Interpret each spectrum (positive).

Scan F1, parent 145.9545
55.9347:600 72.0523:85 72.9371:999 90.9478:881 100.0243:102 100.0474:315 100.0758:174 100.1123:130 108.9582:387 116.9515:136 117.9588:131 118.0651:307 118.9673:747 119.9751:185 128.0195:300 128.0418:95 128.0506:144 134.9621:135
Likely inorganic or metal-containing ion. Elutes at 299 s.

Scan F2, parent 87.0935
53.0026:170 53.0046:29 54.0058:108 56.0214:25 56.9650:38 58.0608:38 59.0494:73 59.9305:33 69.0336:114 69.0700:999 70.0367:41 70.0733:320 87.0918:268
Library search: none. Formula: undetermined. Elutes at 294 s.

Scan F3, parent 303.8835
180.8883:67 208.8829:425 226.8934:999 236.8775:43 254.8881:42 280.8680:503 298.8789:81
Likely inorganic or metal-containing ion. Elutes at 298 s.

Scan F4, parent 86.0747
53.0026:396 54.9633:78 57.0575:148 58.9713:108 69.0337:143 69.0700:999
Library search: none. Formula: undetermined. Small ions: 69.0700 C5H9+. Elutes at 294 s.

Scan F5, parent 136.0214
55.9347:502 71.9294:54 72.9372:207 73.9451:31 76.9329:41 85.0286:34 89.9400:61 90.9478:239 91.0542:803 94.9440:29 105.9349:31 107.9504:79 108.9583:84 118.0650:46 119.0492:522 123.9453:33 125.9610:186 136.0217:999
Likely inorganic or metal-containing ion. Elutes at 295 s.

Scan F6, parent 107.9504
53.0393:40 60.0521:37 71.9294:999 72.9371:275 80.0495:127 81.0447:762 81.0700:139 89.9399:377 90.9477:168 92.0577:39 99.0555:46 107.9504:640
Likely inorganic or metal-containing ion. Elutes at 297 s.

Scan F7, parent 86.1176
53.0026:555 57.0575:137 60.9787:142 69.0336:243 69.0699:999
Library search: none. Formula: undetermined. Elutes at 297 s.

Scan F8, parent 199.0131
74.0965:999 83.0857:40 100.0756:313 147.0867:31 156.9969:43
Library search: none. Formula: undetermined. Elutes at 299 s.

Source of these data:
Organism: Homo sapiens
Preparation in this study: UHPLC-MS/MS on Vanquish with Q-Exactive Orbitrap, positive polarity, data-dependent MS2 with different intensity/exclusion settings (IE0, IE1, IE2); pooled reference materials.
Sample: method: LC-MS/MS positive, data-dependent MS2 setting IE1; material: serum (reference material SRM 971)
Study: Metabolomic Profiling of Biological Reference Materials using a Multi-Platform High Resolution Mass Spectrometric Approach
